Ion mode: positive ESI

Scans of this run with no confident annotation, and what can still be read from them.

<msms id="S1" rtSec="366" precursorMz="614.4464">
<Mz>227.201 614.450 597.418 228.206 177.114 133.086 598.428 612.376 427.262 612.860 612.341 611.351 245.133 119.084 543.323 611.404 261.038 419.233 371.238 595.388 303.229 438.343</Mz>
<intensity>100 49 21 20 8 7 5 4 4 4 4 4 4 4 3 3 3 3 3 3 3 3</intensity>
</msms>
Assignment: Ion formula C30H64NO11+; adduct and structure open.

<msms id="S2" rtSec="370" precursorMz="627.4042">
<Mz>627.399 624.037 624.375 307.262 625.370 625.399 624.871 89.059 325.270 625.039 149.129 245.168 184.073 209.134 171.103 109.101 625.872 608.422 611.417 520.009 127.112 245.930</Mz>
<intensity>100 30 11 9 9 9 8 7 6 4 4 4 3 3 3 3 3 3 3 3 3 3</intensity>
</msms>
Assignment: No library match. No formula scored well. Low-mass fragments fit 127.112 C8H15O+, 109.101 C8H13+, 89.059 C4H9O2+.

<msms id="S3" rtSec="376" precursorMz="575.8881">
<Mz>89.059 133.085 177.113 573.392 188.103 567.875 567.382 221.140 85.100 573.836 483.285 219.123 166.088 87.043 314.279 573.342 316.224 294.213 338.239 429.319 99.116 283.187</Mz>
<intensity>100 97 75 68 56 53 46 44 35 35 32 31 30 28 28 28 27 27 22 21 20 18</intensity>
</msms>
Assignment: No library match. No formula scored well. Low-mass fragments fit 89.059 C4H9O2+, 85.100 C6H13+.

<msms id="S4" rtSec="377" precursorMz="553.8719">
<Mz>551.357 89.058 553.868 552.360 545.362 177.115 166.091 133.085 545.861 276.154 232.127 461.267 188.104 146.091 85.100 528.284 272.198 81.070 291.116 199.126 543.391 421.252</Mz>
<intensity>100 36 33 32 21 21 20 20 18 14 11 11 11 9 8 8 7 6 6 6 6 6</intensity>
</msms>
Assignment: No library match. No formula scored well. Low-mass fragments fit 146.091 C5H12N3O2+, 85.100 C6H13+, 81.070 C6H9+.

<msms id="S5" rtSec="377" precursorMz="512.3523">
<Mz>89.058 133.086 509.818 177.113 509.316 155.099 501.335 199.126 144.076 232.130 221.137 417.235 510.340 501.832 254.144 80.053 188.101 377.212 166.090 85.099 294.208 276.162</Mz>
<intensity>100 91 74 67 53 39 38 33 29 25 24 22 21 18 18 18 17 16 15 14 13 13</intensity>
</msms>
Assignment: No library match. No formula scored well. Low-mass fragments fit 144.076 C5H10N3O2+, 133.086 C6H13O3+.

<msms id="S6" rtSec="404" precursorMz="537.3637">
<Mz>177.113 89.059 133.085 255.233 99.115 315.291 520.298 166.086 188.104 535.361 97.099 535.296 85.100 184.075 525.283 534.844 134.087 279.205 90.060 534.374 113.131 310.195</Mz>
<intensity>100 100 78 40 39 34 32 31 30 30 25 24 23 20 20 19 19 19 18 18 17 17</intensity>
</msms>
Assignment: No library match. No formula scored well. Low-mass fragments fit 166.086 C9H12NO2+, 89.059 C4H9O2+, 85.100 C6H13+.

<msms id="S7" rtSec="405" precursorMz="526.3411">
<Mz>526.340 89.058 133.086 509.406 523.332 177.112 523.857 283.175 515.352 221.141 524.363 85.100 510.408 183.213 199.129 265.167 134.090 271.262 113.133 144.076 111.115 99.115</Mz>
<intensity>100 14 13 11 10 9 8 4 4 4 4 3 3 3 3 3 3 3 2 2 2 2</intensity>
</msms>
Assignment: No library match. No formula scored well. Low-mass fragments fit 144.076 C5H10N3O2+, 133.086 C6H13O3+.

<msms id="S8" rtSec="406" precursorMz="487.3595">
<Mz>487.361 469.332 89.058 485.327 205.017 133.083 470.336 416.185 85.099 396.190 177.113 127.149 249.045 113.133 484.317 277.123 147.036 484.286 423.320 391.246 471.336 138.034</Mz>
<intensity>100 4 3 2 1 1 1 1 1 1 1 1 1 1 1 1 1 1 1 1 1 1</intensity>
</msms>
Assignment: Ion formula probably C25H52NaO7+. This scan alone may not settle the call.

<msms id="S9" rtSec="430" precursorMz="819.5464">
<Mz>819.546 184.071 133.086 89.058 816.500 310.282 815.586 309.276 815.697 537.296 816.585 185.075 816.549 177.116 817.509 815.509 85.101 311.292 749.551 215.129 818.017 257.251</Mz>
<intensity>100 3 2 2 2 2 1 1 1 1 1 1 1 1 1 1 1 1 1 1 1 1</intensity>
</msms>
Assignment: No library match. No formula scored well. Low-mass fragments fit 133.086 C6H13O3+, 85.101 C6H13+.

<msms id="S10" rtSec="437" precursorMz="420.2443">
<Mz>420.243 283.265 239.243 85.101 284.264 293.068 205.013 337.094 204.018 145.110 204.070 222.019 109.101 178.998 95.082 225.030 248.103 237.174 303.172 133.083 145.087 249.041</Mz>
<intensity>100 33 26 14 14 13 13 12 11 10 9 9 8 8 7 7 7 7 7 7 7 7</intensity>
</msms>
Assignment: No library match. No formula scored well. Low-mass fragments fit 109.101 C8H13+, 85.101 C6H13+.

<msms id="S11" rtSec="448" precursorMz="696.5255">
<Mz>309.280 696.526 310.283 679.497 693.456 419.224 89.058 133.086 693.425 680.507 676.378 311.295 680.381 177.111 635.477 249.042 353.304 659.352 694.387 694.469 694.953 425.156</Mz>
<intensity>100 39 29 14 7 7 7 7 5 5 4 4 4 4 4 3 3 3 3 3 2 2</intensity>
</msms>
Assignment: Ion formula probably C36H74NO11+. Another ion of the same compound would help confirm this.

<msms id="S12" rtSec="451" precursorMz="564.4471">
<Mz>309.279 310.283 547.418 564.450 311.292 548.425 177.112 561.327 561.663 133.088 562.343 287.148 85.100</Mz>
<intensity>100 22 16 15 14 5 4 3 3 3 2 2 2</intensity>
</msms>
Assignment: Ion formula probably C30H62NO8+. Another ion of the same compound would help confirm this. Estimated probability 0.79.
Fragment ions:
564.450 C30H62NO8+ (precursor)
547.418 C30H59O8+ loss of NH3
309.279 C20H37O2+

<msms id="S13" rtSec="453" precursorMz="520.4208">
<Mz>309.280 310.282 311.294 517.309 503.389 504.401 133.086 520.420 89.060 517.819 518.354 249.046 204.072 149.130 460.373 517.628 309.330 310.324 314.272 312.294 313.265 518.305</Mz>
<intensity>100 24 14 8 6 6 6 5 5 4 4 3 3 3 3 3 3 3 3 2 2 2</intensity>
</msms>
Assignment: Ion formula probably C28H58NO7+. Another ion of the same compound would help confirm this. Much of the strong signal is not assigned to this ion.

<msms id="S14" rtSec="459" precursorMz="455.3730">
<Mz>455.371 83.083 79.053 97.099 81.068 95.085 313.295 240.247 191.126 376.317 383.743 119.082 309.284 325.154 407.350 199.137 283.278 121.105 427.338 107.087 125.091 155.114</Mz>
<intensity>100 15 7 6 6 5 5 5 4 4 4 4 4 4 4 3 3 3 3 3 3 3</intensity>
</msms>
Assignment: Ion formula probably C27H51O5+. Another ion of the same compound would help confirm this.

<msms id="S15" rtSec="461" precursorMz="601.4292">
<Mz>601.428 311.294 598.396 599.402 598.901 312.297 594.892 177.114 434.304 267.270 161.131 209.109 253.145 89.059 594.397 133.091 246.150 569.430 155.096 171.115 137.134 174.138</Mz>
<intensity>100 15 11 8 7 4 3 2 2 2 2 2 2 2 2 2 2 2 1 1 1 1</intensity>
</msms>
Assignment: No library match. No formula scored well. Low-mass fragments fit 161.131 C12H17+, 89.059 C4H9O2+.

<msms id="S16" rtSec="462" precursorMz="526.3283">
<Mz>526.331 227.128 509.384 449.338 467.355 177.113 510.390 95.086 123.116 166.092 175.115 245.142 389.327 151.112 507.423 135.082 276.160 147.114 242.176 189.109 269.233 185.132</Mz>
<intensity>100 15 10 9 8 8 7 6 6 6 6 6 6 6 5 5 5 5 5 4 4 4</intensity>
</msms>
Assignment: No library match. No formula scored well. Low-mass fragments fit 151.112 C10H15O+, 123.116 C9H15+, 95.086 C7H11+.

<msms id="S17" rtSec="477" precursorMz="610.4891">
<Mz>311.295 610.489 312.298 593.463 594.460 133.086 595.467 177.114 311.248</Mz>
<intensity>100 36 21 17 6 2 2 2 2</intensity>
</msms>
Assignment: Ion formula C32H68NO9+; adduct and structure open.

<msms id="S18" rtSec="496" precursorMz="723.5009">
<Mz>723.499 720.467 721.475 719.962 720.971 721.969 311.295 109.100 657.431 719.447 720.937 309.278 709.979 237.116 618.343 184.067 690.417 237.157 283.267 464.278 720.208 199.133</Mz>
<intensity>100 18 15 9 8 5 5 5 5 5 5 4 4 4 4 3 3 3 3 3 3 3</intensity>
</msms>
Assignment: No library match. No formula scored well.

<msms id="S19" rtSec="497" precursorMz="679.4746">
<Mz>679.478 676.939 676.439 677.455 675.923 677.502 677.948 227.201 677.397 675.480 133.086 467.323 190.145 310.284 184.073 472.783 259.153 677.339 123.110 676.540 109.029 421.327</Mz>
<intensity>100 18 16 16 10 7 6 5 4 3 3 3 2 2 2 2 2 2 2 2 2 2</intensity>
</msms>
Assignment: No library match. No formula scored well. Low-mass fragments fit 133.086 C6H13O3+, 109.029 C6H5O2+.

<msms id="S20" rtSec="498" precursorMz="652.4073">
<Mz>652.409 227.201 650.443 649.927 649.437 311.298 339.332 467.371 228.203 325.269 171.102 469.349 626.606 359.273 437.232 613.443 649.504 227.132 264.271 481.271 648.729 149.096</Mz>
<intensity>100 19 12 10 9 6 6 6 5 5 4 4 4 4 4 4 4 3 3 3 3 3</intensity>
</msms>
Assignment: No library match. No formula scored well. Low-mass fragments fit 171.102 C9H15O3+, 149.096 C10H13O+.

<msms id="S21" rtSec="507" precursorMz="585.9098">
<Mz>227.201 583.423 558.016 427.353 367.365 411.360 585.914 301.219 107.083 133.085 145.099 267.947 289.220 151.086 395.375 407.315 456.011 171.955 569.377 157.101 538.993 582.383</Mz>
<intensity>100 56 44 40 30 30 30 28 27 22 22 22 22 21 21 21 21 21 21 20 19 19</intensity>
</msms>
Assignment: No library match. No formula scored well. Low-mass fragments fit 157.101 C12H13+, 151.086 C8H11N2O+.

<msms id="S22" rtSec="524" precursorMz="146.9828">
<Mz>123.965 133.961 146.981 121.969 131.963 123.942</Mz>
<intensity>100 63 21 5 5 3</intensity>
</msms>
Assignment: Likely inorganic or metal-containing ion. Estimated probability 0.80.
